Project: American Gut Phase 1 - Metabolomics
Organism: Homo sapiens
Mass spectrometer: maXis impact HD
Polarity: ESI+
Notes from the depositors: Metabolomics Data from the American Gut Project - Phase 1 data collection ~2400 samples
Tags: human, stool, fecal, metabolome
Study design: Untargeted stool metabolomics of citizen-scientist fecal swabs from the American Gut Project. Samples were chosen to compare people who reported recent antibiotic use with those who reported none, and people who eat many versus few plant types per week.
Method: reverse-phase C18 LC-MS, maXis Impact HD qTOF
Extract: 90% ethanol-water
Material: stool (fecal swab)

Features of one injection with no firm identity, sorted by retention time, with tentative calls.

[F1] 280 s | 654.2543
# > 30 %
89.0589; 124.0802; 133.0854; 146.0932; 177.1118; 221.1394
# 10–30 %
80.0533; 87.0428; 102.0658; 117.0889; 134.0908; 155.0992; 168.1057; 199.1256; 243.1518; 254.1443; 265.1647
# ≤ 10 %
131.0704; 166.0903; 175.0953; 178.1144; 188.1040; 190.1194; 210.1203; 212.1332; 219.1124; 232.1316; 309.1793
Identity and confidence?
Fragments with one fitting formula: 133.0854 C6H13O3+, 131.0704 C6H11O3+, 89.0589 C4H9O2+, 87.0428 C4H7O2+. Often a marker: 133.0854 (polyethylene glycol unit), 89.0589 (polyethylene glycol unit); isomers are possible.

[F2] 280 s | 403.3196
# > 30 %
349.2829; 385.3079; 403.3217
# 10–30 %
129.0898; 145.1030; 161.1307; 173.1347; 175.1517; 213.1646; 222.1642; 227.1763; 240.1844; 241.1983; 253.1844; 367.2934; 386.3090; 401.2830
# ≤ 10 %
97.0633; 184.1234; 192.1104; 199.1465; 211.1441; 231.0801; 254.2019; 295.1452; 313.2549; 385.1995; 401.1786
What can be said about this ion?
The ion is C26H43O3+.

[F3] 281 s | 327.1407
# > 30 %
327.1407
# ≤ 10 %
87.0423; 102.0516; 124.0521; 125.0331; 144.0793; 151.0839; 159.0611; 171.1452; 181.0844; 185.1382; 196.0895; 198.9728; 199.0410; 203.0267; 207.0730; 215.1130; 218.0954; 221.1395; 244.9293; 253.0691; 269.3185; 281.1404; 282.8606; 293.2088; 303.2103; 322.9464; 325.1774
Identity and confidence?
Fragments with one fitting formula: 144.0793 C10H10N+, 125.0331 C5H5N2O2+.

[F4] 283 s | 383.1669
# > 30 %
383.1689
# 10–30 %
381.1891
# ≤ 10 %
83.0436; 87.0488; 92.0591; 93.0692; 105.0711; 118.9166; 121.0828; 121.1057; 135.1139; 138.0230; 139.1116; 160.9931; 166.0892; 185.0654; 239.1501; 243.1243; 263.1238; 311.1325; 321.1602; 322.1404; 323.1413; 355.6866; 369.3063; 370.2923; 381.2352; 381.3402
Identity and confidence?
Fragments with one fitting formula: 139.1116 C9H15O+, 93.0692 C7H9+.

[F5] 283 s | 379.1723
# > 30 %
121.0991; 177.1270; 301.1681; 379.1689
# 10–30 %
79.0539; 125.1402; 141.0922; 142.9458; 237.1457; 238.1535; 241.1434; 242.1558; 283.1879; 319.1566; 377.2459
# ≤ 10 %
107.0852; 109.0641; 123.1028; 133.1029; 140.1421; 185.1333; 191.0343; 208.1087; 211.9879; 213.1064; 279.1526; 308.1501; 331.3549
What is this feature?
Ion formula probably C21H25F2O4+. This scan alone may not settle the call.

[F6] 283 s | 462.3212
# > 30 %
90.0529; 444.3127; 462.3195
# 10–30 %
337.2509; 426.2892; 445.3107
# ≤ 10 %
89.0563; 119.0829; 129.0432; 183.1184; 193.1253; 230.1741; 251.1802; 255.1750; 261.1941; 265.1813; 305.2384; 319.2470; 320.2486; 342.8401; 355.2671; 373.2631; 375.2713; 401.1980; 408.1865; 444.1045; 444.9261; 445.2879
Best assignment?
Ion formula probably C27H44NO5+.

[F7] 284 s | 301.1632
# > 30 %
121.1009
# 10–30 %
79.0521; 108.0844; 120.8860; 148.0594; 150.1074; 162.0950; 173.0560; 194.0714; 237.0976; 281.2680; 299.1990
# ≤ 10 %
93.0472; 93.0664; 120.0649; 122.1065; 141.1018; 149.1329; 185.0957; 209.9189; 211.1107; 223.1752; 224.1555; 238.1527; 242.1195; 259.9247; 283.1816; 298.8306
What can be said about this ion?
The ion is C15H25O6+. This scan alone may not settle the call. Much of the strong signal is not assigned to this ion.

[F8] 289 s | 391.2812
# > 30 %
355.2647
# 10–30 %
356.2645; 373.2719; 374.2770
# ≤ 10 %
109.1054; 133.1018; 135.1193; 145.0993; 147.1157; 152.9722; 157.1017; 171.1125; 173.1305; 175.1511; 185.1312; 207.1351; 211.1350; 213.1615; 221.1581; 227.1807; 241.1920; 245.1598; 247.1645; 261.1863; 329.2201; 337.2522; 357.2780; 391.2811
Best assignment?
Ion formula probably C24H39O4+. This scan alone may not settle the call.

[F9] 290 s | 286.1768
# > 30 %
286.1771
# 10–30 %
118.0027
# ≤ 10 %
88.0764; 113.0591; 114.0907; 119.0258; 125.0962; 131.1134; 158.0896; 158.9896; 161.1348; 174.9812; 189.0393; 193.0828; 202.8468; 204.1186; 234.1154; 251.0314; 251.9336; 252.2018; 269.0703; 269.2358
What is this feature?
The ion is C16H25NNaO2+. Another ion of the same compound would help confirm this.

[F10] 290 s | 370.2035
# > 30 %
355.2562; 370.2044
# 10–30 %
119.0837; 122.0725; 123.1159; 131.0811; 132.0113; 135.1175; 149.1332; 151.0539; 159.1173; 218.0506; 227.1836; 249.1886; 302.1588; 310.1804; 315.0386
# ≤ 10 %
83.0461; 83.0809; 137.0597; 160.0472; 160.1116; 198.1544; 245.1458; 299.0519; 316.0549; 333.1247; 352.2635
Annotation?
Ion formula probably C19H32NO4S+. This scan alone may not settle the call.

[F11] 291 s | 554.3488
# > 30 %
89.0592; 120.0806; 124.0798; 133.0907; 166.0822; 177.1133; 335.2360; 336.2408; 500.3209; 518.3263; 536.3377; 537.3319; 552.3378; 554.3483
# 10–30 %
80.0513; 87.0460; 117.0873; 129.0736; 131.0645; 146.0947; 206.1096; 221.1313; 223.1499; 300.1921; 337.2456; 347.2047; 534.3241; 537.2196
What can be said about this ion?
The ion is C33H48NO6+. This scan alone may not settle the call.

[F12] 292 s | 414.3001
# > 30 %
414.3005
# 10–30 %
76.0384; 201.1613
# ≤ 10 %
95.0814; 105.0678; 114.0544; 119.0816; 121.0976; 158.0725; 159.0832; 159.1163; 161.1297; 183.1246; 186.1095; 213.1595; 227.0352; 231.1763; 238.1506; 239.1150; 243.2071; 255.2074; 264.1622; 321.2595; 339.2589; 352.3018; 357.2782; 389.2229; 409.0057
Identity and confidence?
The ion is C26H40NO3+. This scan alone may not settle the call.

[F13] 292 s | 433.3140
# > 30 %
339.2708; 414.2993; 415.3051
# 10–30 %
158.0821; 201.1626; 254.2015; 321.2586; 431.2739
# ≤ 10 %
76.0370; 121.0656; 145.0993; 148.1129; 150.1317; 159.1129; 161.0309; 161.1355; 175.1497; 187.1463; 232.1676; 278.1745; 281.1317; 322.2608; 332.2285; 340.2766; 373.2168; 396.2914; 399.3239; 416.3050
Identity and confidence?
No annotation.

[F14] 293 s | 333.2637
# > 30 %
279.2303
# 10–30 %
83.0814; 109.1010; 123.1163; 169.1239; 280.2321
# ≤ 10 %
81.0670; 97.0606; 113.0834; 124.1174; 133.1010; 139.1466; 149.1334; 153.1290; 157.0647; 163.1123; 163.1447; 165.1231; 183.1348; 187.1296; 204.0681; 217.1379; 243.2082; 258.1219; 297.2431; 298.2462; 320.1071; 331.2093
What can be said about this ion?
Ion formula probably C18H37O5+. Likely class: Fatty Acyls. (p = 0.60).
Peak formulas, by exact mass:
- 109.1010: C8H13+
- 123.1163: C9H15+
- 133.1010: C10H13+
- 139.1466: C10H19+
- 243.2082: C18H27+ (loss of H10O5)
- 279.2303: C18H31O2+ (loss of 3 H2O)
Ranked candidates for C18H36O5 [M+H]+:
- Isophloionolic acid, O=C(O)CCCCCCCC(O)C(O)CCCCCCCCO, p=0.07
- 9,10,12-trihydroxyoctadecanoic acid, CCCCCCC(O)CC(O)C(O)CCCCCCCC(=O)O, p=0.07
- 9,10,13-trihydroxystearic acid, CCCCCC(O)CCC(O)C(O)CCCCCCCC(=O)O, p=0.04
- other, p=0.82

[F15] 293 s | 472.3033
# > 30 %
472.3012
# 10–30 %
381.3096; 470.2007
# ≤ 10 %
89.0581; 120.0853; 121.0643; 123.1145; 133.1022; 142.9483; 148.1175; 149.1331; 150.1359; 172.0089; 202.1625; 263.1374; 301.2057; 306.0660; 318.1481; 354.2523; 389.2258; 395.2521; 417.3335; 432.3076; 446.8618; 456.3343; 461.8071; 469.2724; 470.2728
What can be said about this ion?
Ion formula probably C26H43NNaO5+. This scan alone may not settle the call.

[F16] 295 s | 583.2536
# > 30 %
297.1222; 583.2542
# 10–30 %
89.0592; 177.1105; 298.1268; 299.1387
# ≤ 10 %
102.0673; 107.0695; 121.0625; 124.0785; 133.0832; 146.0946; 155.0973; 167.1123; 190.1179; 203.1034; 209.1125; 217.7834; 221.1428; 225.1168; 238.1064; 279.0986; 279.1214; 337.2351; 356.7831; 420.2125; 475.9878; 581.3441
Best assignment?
Ion C33H35N4O6+, likely [M+H]+ of C33H34N4O6; structure open. (p = 0.71).
Peak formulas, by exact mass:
- 107.0695: C4H11O3+
- 146.0946: C10H12N+
- 167.1123: C4H15N4O3+
- 190.1179: C7H16N3O3+
- 209.1125: C7H17N2O5+
- 225.1168: C6H17N4O5+
- 238.1064: C12H16NO4+
- 297.1222: C17H17N2O3+
- 299.1387: C17H19N2O3+
- 583.2542: precursor
Ranked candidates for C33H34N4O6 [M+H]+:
- C=CC1=C(C)C(=O)NC1=Cc1[nH]c(Cc2[nH]c3c(c2CCC(=O)O)C(C)C2=C(C=C)C(=O)NC2=C3)c(CCC(=O)O)c1C, p=0.07
- COc1cc2c(cc1OCCCOc1cc3c(cc1OC)C(=O)N1C=C(C4CC4)CC1C=N3)N=CC1CC(C)=CN1C2=O, p=0.04
- other, p=0.89

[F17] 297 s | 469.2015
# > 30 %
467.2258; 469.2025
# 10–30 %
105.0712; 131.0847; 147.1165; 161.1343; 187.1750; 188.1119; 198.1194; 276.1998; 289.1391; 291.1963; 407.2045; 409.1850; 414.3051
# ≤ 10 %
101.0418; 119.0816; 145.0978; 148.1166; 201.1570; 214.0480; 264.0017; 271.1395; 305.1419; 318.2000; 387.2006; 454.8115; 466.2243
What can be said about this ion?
Ion formula probably C21H34NaO10+. This scan alone may not settle the call.

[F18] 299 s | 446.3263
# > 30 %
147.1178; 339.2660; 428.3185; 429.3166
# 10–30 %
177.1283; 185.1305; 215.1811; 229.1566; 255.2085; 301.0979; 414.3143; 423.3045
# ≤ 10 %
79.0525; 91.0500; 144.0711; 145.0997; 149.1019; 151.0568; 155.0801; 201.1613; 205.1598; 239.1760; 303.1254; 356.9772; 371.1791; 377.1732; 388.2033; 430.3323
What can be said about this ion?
The ion is C27H44NO4+.

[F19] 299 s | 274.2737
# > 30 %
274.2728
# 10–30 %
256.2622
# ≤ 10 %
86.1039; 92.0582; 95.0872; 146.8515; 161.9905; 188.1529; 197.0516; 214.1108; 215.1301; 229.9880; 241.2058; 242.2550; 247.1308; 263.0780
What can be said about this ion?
Ion formula probably C16H36NO2+.
